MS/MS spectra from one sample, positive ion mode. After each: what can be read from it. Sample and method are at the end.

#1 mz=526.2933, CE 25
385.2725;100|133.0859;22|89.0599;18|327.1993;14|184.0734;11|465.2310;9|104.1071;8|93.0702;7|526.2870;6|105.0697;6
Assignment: Ion formula C27H45NO7P+; adduct and structure open. Retention time: 379 s.

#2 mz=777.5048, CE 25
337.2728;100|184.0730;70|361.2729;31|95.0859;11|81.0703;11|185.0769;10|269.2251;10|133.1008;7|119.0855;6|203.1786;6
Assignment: Low-mass fragments fit 133.1008 C10H13+, 119.0855 C9H11+, 95.0859 C7H11+, 81.0703 C6H9+. Retention time: 375 s.

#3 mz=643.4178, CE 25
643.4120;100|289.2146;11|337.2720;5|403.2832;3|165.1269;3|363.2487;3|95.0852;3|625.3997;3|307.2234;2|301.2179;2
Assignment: Low-mass fragments fit 95.0852 C7H11+. Retention time: 348 s.

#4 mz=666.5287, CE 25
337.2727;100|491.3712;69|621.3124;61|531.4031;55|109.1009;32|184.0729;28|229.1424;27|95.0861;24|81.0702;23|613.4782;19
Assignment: Best ion formula, uncertain: C39H72NO7+. Retention time: 350 s.

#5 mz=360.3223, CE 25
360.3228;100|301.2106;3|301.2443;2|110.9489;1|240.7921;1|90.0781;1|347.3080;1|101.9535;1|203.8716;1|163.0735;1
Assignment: Ion formula C22H43NNaO+; adduct and structure open. Another ion of the same compound would help confirm this. Retention time: 346 s.

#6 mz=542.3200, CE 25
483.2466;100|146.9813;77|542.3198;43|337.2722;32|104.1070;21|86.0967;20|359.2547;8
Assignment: Ion formula C26H50NNaO7P+; adduct and structure open. Class: Glycerophospholipids. (p = 0.98). Retention time: 354 s.
Peak assignments: 86.0967 C5H12N+ | 104.1070 C5H14NO+ | 146.9813 C2H5NaO4P+ | 337.2722 C19H38NaO3+ | 359.2547 C21H36NaO3+ (C5H14NO4P lost) | 542.3198 C26H50NNaO7P+ (precursor)

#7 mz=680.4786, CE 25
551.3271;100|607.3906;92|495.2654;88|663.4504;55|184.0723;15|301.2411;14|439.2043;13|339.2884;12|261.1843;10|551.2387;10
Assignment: Likely Tris(2,4-di-tert-butylphenyl)phosphate, CC(C)(C)c1ccc(OP(=O)(Oc2ccc(C(C)(C)C)cc2C(C)(C)C)Oc2ccc(C(C)(C)C)cc2C(C)(C)C)c(C(C)(C)C)c1 or a close isomer (C42H63O4P, [M+NH4]+). Class: Organic phosphoric acids and derivatives. (p = 0.74). Retention time: 364 s.
Possible structures for C42H63O4P [M+NH4]+ (probability): Tris(2,4-di-tert-butylphenyl)phosphate, CC(C)(C)c1ccc(OP(=O)(Oc2ccc(C(C)(C)C)cc2C(C)(C)C)Oc2ccc(C(C)(C)C)cc2C(C)(C)C)c(C(C)(C)C)c1: 0.35 | tris(3,5-ditert-butylphenyl) phosphate, CC(C)(C)c1cc(OP(=O)(Oc2cc(C(C)(C)C)cc(C(C)(C)C)c2)Oc2cc(C(C)(C)C)cc(C(C)(C)C)c2)cc(C(C)(C)C)c1: 0.04 | other: 0.61
Peak assignments: 301.2411 C20H31NO+• | 439.2043 C26H32O4P+ | 495.2654 C30H40O4P+ (C12H27N lost) | 551.3271 C34H48O4P+ (C8H19N lost) | 607.3906 C38H56O4P+ (C4H11N lost)

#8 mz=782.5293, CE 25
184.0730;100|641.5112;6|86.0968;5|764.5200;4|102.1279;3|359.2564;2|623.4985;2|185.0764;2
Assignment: Best ion formula, uncertain: C43H77NO9P+. Class: Glycerophospholipids. (p = 0.86). Retention time: 362 s.
Peak assignments: 86.0968 C5H12N+ | 184.0730 C5H15NO4P+

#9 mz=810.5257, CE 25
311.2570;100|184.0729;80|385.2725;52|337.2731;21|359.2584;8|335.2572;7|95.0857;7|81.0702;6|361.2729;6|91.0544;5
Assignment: Ion formula C44H77NO10P+; adduct and structure open. Class: Glycerophospholipids. (p = 0.92). Retention time: 346 s.
Peak assignments: 81.0702 C6H9+ | 91.0544 C7H7+ | 95.0857 C7H11+ | 184.0729 C5H15NO4P+ | 335.2572 C21H35O3+ | 337.2731 C21H37O3+ | 359.2584 C23H35O3+ | 361.2729 C23H37O3+ | 385.2725 C18H42O6P+

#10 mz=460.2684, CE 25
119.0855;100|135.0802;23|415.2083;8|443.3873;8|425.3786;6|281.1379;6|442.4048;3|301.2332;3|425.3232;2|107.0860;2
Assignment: Formula candidates: C26H38NO6+, score 0.73. Under C26H38NO6+: assigned ions: 281.1379 C15H21O5+, 135.0802 C9H11O+, 119.0855 C9H11+. Retention time: 339 s.

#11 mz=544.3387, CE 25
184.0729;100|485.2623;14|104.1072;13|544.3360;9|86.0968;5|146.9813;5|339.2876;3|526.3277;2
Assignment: Probably LPC 20:4, C28H50NO7P, as [M+H]+. (p = 0.90). Retention time: 350 s.
Peak assignments: 86.0968 C5H12N+ | 104.1072 C5H14NO+ | 184.0729 C5H15NO4P+ | 544.3360 C28H51NO7P+ (precursor)

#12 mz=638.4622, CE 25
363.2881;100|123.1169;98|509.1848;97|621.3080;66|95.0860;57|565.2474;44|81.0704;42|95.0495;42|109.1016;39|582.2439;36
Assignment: Low-mass fragments fit 123.1169 C9H15+, 109.1016 C8H13+, 95.0860 C7H11+, 95.0495 C6H7O+, 81.0704 C6H9+. Retention time: 349 s.

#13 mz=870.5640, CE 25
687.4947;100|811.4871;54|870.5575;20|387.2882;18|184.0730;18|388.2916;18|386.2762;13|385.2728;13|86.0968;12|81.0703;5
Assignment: Low-mass fragments fit 86.0968 C5H12N+, 81.0703 C6H9+. Retention time: 356 s.

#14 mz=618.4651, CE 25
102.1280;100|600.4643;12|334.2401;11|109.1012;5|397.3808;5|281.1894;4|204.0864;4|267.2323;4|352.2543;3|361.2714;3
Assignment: Low-mass fragments fit 109.1012 C8H13+, 102.1280 C6H16N+. Retention time: 381 s.

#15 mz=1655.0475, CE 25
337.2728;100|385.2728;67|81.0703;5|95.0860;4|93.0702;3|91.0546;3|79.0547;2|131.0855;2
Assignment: Best ion formula, uncertain: C92H154NO20P2+. Retention time: 359 s.
Peak assignments: 81.0703 C6H9+ | 337.2728 C21H37O3+

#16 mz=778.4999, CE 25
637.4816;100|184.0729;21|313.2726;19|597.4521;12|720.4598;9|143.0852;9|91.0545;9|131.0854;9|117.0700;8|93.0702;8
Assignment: Ion formula C43H73NO9P+; adduct and structure open. Retention time: 345 s.

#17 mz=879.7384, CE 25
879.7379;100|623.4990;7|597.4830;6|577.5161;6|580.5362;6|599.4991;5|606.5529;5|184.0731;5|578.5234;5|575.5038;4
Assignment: No annotation. Retention time: 355 s.

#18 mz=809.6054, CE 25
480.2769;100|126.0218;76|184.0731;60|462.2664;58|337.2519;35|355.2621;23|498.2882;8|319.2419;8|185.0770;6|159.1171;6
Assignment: Low-mass fragments fit 159.1171 C12H15+. Retention time: 368 s.

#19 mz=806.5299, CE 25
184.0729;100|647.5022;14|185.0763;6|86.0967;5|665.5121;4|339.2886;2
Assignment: Best ion formula, uncertain: C45H77NO9P+. Retention time: 348 s.
Peak assignments: 86.0967 C5H12N+ | 184.0729 C5H15NO4P+

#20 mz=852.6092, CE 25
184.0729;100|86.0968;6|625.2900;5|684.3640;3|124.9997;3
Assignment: Tentatively the lipid PC 40:5;O (C48H86NO9P, [M+H]+). This scan alone may not settle the call. (p = 0.69). Retention time: 384 s.
Peak assignments: 86.0968 C5H12N+ | 184.0729 C5H15NO4P+

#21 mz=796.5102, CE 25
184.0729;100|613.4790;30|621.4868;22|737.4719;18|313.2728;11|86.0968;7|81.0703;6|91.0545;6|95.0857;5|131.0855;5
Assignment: Best ion formula, uncertain: C43H75NO10P+. (p = 0.64). Retention time: 347 s.
Peak assignments: 81.0703 C6H9+ | 86.0968 C5H12N+ | 91.0545 C7H7+ | 95.0857 C7H11+ | 131.0855 C10H11+ | 184.0729 C5H15NO4P+ | 313.2728 C19H37O3+

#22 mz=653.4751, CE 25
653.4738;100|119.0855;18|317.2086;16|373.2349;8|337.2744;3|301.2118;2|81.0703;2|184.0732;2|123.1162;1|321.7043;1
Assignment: C39H66NaO6+; most likely C39H66O6 as [M+Na]+. No structure assigned. (p = 0.85). Retention time: 385 s.
Peak assignments: 81.0703 C6H9+ | 119.0855 C9H11+ | 123.1162 C9H15+ | 317.2086 C18H30NaO3+ | 337.2744 C21H37O3+ | 373.2349 C21H34NaO4+ | 653.4738 C39H66NaO6+ (precursor)

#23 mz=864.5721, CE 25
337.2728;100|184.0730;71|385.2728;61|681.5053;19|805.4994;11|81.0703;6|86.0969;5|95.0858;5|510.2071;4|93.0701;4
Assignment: Neutral losses: C3H9N to 805.4994. Low-mass fragments fit 95.0858 C7H11+, 86.0969 C5H12N+, 81.0703 C6H9+. Retention time: 361 s.

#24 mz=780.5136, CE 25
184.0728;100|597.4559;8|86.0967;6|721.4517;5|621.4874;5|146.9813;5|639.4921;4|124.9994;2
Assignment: Best ion formula, uncertain: C43H75NO9P+. Class: Glycerophospholipids. (p = 0.68). Retention time: 354 s.
Peak assignments: 86.0967 C5H12N+ | 184.0728 C5H15NO4P+

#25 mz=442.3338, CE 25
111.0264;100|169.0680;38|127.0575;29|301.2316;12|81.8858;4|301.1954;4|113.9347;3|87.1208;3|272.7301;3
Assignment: Formula candidates: C25H48NO3S+, score 0.71. The first would be C25H47NO3S as [M+H]+. Under C25H48NO3S+: fragments: 169.0680 C9H13OS+, 127.0575 C7H11S+, 111.0264 C6H7S+. Retention time: 340 s.

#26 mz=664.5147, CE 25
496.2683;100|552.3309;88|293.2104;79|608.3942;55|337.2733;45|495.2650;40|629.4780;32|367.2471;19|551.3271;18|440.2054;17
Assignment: Neutral losses: H2O + NH3 to 629.4780. Retention time: 357 s.

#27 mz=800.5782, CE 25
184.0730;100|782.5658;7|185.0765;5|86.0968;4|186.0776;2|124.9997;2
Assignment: Best ion formula, uncertain: C44H83NO9P+. Class: Glycerophospholipids. (p = 0.88). Retention time: 341 s.
Peak assignments: 184.0730 C5H15NO4P+

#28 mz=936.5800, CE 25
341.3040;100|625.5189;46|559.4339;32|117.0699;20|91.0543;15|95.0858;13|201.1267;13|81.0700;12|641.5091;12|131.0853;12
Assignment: Best ion formula, uncertain: C47H87NO15P+. Retention time: 350 s.

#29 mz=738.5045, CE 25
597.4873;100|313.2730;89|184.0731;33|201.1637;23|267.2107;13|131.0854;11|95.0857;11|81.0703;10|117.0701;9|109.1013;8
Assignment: Ion formula C41H73NO8P+; adduct and structure open. Class: Glycerophospholipids. (p = 1.00). Retention time: 360 s.
Peak assignments: 81.0703 C6H9+ | 95.0857 C7H11+ | 109.1013 C8H13+ | 117.0701 C9H9+ | 131.0854 C10H11+ | 184.0731 C5H15NO4P+ | 201.1637 C15H21+ | 267.2107 C20H27+ | 313.2730 C19H37O3+

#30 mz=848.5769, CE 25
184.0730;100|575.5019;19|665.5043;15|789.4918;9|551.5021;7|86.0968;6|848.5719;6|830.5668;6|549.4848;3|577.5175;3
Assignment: Best ion formula, uncertain: C46H84NNaO9P+. Another ion of the same compound would help confirm this. (p = 0.72). Retention time: 355 s.
Peak assignments: 86.0968 C5H12N+ | 830.5668 C46H82NNaO8P+ (H2O lost) | 848.5719 C46H84NNaO9P+ (precursor)

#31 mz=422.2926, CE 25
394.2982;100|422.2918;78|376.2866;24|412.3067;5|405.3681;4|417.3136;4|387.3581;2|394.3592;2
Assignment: Formula candidates: C23H41N3O2P+, score 0.36; C21H44NO5S+, score 0.33. Neutral losses: CO to 394.2982. Retention time: 352 s.

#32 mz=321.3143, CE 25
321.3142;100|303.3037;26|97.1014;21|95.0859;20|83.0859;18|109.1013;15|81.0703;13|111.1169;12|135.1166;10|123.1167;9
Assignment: Ion formula C22H41O+; adduct and structure open. Class: Fatty Acyls. (p = 1.00). Retention time: 347 s.
Peak assignments: 81.0703 C6H9+ | 83.0859 C6H11+ | 95.0859 C7H11+ | 97.1014 C7H13+ | 109.1013 C8H13+ | 111.1169 C8H15+ | 123.1167 C9H15+ (C13H26O lost) | 135.1166 C10H15+ (C12H26O lost) | 321.3142 C22H41O+ (precursor)

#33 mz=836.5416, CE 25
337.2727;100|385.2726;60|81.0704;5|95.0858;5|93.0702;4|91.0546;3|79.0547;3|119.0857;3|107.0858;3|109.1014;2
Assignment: Ion formula C46H79NO10P+; adduct and structure open. Retention time: 357 s.

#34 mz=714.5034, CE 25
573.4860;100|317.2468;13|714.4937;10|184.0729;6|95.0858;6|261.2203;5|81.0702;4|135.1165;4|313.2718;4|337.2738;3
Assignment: Ion formula C39H73NO8P+; adduct and structure open. Retention time: 353 s.

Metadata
Organism or sample type: Mus musculus
Instrument: Thermo Q Exactive Plus Orbitrap
Sample metadata: method: positive mode, reversed phase C18; treatment: 24 h fasting, no NAC; genotype: wild type; material: liver; chromatography: Reversed phase; ACQUITY UPLC CSH C18 (100 x 2.1mm,1.7um)
Study: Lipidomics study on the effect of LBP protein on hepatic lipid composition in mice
